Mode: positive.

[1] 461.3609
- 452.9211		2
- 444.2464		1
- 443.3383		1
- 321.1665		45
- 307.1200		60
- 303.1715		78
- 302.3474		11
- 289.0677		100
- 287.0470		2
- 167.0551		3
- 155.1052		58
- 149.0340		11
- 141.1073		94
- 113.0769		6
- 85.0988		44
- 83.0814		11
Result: Tentative composition C29H49O4+. A better scan would help confirm this. Much of the strong signal is not assigned to this ion. RT = 16.0 min

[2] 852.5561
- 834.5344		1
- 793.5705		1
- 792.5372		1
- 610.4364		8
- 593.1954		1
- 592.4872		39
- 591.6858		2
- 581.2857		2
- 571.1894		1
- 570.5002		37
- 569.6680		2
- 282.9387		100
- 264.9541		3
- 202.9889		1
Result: Tentative composition C48H79NNaO10+. Another ion of the same compound would help confirm this. Much of the strong signal is not assigned to this ion. RT = 15.7 min

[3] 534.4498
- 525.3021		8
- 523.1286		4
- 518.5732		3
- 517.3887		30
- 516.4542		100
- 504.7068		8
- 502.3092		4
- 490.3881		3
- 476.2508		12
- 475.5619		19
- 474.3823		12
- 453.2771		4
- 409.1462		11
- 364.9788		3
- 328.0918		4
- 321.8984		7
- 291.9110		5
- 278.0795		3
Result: Tentative composition C33H60NO4+. A better scan would help confirm this. Much of the strong signal is not assigned to this ion. RT = 15.3 min

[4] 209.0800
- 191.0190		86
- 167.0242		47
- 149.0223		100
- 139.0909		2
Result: Likely formula C11H12O4 ([M+H]+, ion C11H13O4+). Much of the strong signal is not assigned to this ion. RT = 15.5 min

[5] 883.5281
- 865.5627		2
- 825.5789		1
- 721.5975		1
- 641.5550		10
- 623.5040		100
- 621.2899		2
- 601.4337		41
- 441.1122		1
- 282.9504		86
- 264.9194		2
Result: Tentative composition C47H80O13P+. A better scan would help confirm this. RT = 15.6 min

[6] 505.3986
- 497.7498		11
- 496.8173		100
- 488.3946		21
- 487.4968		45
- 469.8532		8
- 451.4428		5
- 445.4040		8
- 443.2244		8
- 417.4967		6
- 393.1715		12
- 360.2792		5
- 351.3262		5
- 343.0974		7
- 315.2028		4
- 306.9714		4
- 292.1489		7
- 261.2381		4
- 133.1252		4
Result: Tentative composition C30H53N2O4+. A better scan would help confirm this. Much of the strong signal is not assigned to this ion. RT = 16.0 min

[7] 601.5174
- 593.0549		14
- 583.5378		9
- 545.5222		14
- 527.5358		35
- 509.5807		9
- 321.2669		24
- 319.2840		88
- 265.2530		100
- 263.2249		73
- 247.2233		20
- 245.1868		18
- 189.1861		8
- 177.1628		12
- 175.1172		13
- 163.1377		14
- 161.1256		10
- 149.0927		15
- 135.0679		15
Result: Main product ions: 319.2840 C18H39O4+, 265.2530 C18H33O+. Tentative composition C39H69O4+. RT = 15.5 min

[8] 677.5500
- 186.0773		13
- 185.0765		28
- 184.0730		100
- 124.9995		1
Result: Reads as inorganic or metal-containing ion. A better scan would help confirm this. Estimated probability 0.77. RT = 15.8 min

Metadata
Source: Homo sapiens
Mass spectrometer: LTQ Velos ETD
This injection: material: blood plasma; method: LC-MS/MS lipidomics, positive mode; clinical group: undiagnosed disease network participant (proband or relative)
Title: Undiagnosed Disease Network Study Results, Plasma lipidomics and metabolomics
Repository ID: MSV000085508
